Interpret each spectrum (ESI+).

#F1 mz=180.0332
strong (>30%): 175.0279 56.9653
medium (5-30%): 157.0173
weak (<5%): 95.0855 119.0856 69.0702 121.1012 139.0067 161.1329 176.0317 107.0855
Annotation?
Probably not a sample metabolite as such: calcium adduct ion, CaC7H10NO2+. Estimated probability 0.60. Observed at 194 s.

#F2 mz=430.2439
strong (>30%): 216.1233 [C10H18NO4+]
medium (5-30%): 159.0654 [C7H11O4+] 123.1168 [C9H15+] 430.2427 [precursor] 115.0394 [C5H7O3+] 102.0915 [C5H12NO+] 81.0701 [C6H9+] 84.0810 [C5H10N+ tetrahydropyridinium (piperidine type)] 217.1264 176.0917 [C7H14NO4+]
weak (<5%): 99.0443 242.1392
What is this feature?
[M+H]+ of C21H35NO8, probably COC(=O)CCC(=O)OCCN1C(C)(C)CC(OC(=O)CCC(=O)OC)CC1(C)C. Estimated probability 0.78. Observed at 187 s.
Ranked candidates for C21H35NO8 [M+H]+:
COC(=O)CCC(=O)OCCN1C(C)(C)CC(OC(=O)CCC(=O)OC)CC1(C)C: 78%
something else: 22%

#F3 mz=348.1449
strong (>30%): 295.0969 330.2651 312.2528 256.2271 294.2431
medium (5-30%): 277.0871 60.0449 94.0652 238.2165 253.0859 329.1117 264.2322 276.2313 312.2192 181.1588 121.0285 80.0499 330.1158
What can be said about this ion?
Ion formula probably C18H22NO6+. Observed at 190 s.

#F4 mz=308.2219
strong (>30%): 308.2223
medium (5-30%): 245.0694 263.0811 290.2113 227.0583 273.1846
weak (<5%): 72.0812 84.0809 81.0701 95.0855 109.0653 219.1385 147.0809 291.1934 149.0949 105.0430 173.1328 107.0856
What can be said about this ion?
Ion formula probably C18H30NO3+. Observed at 193 s.

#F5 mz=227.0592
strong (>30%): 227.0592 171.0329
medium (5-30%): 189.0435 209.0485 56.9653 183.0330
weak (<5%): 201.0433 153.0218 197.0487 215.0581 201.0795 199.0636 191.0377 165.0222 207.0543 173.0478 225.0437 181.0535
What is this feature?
Likely metal adduct ion. Estimated probability 0.97. Observed at 192 s.

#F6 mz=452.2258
strong (>30%): 298.2016 [C16H28NO4+] 84.0811 [C5H10N+]
medium (5-30%): 166.1592 [C11H20N+] 123.1169 [C9H15+] 452.2250 [precursor]
Identity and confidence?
Tentatively COC(=O)CCC(=O)OCCN1C(C)(C)CC(OC(=O)CCC(=O)OC)CC1(C)C (C21H35NO8, [M+Na]+). Estimated probability 0.52. Observed at 186 s.
Ranked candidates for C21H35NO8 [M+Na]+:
COC(=O)CCC(=O)OCCN1C(C)(C)CC(OC(=O)CCC(=O)OC)CC1(C)C: 52%
something else: 48%

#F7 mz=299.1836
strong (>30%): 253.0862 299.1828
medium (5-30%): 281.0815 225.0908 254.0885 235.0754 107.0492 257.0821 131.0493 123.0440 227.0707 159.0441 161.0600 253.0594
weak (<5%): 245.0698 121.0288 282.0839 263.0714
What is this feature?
Fragments with one fitting formula: 123.0440 C7H7O2+, 107.0492 C7H7O+. Observed at 189 s.

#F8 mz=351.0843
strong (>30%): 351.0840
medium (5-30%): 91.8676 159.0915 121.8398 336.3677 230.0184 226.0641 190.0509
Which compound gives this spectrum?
Ion formula probably C18H16NaO6+. This scan alone may not settle the call. Observed at 190 s.

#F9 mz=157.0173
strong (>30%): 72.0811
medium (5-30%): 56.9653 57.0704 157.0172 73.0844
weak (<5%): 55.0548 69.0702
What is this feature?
Likely inorganic or metal-containing ion. This scan alone may not settle the call. Estimated probability 0.78. Observed at 194 s.

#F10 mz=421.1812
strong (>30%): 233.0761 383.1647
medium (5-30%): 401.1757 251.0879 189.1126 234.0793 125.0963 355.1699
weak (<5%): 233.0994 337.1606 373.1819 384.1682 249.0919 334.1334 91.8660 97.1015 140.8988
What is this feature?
Precursor loses HF to 401.1757. Fragments with one fitting formula: 125.0963 C8H13O+. Observed at 193 s.

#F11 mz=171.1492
strong (>30%): 171.1492 [precursor] 89.0712 [C3H9N2O+ loss of C6H10] 148.9770 72.0447 [C3H6NO+ loss of C6H13N] 130.9665
medium (5-30%): 83.0858 [C6H11+ loss of C3H8N2O] 55.0546 [C4H7+] 156.0949 107.9507 88.9529 56.9653 125.9612 89.9401 107.0861 [C8H11+ loss of CH8N2O] 115.0544 97.1014 [C7H13+ loss of C2H6N2O] 58.9417 56.9860
Which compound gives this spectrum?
Tentatively 3-Cyclohexyl-1,1-dimethylurea, CN(C)C(=O)NC1CCCCC1 (C9H18N2O, [M+H]+). Estimated probability 0.58. Observed at 198 s.
Ranked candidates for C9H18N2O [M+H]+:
3-Cyclohexyl-1,1-dimethylurea, CN(C)C(=O)NC1CCCCC1: 58%
something else: 42%

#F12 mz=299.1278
strong (>30%): 147.0441 [C9H7O2+] 281.1174 [C18H17O3+ loss of H2O] 263.1069 [C18H15O2+ loss of 2 H2O] 299.1280 [precursor]
medium (5-30%): 225.0914 [C15H13O2+ loss of C3H6O2] 119.0492 [C8H7O+] 253.0858 [C16H13O3+ loss of C2H6O] 248.0835 [C17H12O2+•] 107.0492 [C7H7O+] 133.0649 [C9H9O+] 271.0972 [C16H15O4+ loss of C2H4] 237.0912 [C16H13O2+ loss of C2H6O2] 245.0962 [C18H13O+ loss of 3 H2O] 282.1207 253.1227 [C17H17O2+ loss of CH2O2] 235.1116 [C17H15O+ loss of CH2O2 + H2O] 121.0650 [C8H9O+] 148.0471
Which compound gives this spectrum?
[M+H]+ of C18H18O4, probably Enterolactone, O=C1OCC(Cc2cccc(O)c2)C1Cc1cccc(O)c1. Estimated probability 0.74. Observed at 201 s.
Ranked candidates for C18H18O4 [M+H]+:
Enterolactone, O=C1OCC(Cc2cccc(O)c2)C1Cc1cccc(O)c1: 74%
something else: 26%

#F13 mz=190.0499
strong (>30%): 162.0551 [C9H8NO2+ loss of CO] 190.0499 [precursor]
medium (5-30%): 171.1170 119.0857 147.1168 121.0652 145.1015 105.0700 145.0652 156.0933 162.0917 148.0754 147.0805 91.0543 [C7H7+ loss of C3HNO3] 143.0856 131.0861
weak (<5%): 148.0515 163.0586
Identity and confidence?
Likely formula C10H7NO3 ([M+H]+, ion C10H8NO3+). Estimated probability 0.88. Observed at 185 s.
Ranked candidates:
Kynurenic acid, O=C(O)c1cc(=O)c2ccccc2[nH]1 as [M+H]+: 33%
(8-hydroxyquinolin-2-yl) formate, O=COc1ccc2cccc(O)c2n1 as [M+H]+: 11%
2-oxo-3-phenyl-1,3-oxazol-3-ium-3-carbaldehyde, O=C[N+]1(c2ccccc2)C=COC1=O as [M]+: 5%
something else: 51%

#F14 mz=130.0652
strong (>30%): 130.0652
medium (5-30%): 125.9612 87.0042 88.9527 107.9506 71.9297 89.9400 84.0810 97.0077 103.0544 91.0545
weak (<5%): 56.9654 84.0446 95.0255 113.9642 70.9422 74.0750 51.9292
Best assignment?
Ion formula probably C9H8N+. Some main peaks are unassigned, so the spectrum may be mixed. Observed at 188 s.

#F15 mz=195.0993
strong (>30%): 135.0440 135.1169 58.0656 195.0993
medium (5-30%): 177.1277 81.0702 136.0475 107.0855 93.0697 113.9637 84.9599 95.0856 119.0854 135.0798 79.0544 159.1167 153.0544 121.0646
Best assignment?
Ion formula probably C9H16NaO3+. This spectrum alone may not be enough to confirm it. Observed at 193 s.

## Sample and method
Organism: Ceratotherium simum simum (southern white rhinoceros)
Instrument: Q Exactive
Extract: methanol-water (1:1)
Latitude and longitude as deposited: 32.88 N, 117.23 W
Setting: zoo
Health: healthy
Method: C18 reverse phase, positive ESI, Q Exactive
Material: feces
Sex: female
Study: SD Zoo - Rhino fecal samples 2019
Keywords: Rhino, fecal
MassIVE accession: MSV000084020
